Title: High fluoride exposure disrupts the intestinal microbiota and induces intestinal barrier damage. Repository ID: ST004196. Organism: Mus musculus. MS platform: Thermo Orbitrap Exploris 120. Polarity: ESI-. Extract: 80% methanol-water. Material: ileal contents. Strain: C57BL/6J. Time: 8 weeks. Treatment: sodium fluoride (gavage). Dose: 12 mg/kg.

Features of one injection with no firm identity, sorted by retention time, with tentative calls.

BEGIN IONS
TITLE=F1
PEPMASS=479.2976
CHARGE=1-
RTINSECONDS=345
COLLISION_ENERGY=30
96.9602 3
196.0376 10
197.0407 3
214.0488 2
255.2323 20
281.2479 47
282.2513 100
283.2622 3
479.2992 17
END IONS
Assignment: Ion formula C23H45NO7P-; adduct and structure open. The selected precursor is its M+1 isotope peak.

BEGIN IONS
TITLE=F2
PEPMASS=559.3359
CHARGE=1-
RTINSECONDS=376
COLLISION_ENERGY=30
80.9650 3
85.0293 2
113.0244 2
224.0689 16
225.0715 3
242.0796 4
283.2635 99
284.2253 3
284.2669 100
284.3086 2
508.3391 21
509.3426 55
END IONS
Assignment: Ion formula C26H54ClNO7P-; adduct and structure open. The selected precursor is its M+1 isotope peak.

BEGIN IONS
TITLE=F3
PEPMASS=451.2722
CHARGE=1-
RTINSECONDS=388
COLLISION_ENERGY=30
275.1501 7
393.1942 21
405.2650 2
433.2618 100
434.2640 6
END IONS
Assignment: Candidate ion formulas, none certain: C22H43O7S- (69% of fragment height). Losses from the precursor: H2O to 433.2618.

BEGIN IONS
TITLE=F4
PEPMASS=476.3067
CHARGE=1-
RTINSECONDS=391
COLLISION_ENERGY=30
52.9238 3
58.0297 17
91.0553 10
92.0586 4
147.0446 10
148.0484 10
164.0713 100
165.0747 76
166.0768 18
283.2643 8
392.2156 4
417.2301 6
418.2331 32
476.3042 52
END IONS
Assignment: Best ion formula, uncertain: C31H40NO3-. The selected precursor is its M+2 isotope peak.

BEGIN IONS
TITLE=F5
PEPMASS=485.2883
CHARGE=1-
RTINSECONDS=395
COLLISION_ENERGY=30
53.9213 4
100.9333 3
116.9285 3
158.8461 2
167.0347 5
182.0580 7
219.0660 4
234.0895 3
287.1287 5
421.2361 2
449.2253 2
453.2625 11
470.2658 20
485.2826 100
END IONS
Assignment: Candidate ion formulas, none certain: C29H41O6- (64% of fragment height). Losses from the precursor: CH4O to 453.2625.

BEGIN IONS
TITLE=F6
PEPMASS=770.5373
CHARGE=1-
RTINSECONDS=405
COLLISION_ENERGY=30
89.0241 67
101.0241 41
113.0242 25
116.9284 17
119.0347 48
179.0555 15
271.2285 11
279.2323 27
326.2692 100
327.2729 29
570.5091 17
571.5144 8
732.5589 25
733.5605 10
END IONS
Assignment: No confident match or formula.

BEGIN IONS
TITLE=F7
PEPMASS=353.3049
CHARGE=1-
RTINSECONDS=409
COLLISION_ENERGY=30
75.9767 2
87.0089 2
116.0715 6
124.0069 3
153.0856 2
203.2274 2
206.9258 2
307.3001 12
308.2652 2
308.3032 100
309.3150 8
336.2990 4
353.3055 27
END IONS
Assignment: Best ion formula, uncertain: C22H41O3-. This scan alone may not settle the call. Much of the strong signal is not assigned to this ion.

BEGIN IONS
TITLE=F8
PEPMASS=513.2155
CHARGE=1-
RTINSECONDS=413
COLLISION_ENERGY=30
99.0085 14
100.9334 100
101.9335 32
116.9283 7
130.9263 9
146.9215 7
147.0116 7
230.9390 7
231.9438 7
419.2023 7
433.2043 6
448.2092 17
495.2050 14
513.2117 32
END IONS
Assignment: Losses from the precursor: H2O to 495.2050.

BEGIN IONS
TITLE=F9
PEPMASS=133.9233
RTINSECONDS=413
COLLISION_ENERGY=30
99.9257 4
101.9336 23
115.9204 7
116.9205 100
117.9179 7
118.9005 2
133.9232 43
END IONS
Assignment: Likely inorganic or metal-containing ion. (p = 0.80)

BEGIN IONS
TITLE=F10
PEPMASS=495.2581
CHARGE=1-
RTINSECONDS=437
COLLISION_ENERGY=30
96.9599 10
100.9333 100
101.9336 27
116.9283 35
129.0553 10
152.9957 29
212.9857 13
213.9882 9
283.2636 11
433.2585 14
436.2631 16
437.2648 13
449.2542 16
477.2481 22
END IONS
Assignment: Losses from the precursor: H2O to 477.2481.

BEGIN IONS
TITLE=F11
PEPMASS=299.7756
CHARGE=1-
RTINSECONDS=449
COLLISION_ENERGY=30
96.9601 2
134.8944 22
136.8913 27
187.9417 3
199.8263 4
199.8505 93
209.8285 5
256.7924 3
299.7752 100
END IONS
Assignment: Likely inorganic or metal-containing ion. (p = 0.80)

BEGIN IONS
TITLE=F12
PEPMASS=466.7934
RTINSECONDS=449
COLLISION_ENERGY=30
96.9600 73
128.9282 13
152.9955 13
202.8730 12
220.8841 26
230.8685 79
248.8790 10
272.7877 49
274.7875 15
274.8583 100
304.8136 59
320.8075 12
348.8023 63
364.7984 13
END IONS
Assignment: Likely inorganic or metal-containing ion. (p = 0.80) The spectrum may be mixed.

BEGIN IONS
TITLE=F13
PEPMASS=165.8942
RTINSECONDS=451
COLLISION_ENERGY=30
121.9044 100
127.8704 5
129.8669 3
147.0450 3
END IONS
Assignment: Likely inorganic or metal-containing ion. (p = 0.65)

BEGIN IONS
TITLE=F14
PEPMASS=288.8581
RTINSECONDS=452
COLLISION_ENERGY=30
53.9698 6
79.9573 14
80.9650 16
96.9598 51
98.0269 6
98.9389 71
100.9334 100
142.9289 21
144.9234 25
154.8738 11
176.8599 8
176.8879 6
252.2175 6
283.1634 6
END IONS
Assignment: Likely inorganic or metal-containing ion. (p = 0.80) The spectrum may be mixed.

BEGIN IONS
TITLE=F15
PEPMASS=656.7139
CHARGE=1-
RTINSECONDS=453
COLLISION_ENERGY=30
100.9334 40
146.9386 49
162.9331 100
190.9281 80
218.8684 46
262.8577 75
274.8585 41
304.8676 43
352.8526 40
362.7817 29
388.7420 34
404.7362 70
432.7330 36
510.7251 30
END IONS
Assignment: Likely inorganic or metal-containing ion. (p = 0.80)
